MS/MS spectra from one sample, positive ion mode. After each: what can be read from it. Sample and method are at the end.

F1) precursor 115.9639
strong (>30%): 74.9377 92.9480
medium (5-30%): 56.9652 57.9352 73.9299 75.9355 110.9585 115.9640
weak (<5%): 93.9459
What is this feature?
Reads as inorganic or metal-containing ion. (p = 0.80). RT 0.2 min.

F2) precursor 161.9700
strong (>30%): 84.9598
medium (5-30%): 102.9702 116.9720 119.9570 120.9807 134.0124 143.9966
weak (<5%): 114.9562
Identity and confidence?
Reads as inorganic or metal-containing ion. (p = 0.80). RT 0.2 min.

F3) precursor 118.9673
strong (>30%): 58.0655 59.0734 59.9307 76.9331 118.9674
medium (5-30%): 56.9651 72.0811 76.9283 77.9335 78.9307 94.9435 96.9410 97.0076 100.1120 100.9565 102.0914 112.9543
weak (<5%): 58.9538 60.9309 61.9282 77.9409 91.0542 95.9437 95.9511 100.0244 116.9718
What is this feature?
Reads as inorganic or metal-containing ion. (p = 0.80). RT 0.3 min.

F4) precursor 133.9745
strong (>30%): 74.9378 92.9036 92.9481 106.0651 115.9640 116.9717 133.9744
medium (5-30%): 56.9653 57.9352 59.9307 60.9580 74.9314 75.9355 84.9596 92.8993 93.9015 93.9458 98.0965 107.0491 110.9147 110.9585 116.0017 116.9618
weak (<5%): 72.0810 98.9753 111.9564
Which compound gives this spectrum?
Reads as inorganic or metal-containing ion. (p = 0.80). RT 0.3 min.

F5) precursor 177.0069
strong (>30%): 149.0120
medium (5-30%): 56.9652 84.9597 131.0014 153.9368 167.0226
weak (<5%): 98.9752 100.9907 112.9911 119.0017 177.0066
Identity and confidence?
Reads as calcium adduct ion (CaC4H9O5+). (p = 0.97). RT 0.3 min.

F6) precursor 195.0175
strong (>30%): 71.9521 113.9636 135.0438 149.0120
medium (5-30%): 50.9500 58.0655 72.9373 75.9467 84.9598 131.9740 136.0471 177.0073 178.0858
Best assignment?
Neutral losses: CH2O2 to 149.0120. RT 0.3 min.

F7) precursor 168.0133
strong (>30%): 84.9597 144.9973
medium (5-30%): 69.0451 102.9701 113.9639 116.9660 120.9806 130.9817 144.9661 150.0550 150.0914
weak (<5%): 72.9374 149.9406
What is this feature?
Reads as inorganic or metal-containing ion. (p = 0.80). RT 0.4 min.

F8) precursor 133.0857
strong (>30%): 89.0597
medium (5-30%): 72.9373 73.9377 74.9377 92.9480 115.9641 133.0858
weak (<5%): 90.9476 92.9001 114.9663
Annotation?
[M+H]+ of C6H12O3; best candidate, uncertain: Paraldehyde, CC1OC(C)OC(C)O1. (p = 0.56). RT 0.5 min.
Structure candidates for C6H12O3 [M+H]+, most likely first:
- Paraldehyde, CC1OC(C)OC(C)O1 (0.56)
- 9-Crown-3, C1COCCOCCO1 (0.19)
- not listed (0.25)

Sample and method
Mass spectrometer: Q Exactive
Method: C18 positive mode Q Exactive
Run type: blank
Dataset: ONR Primary - Human-Plasma
Keywords: GNPS, metabolomics, sleep, humans
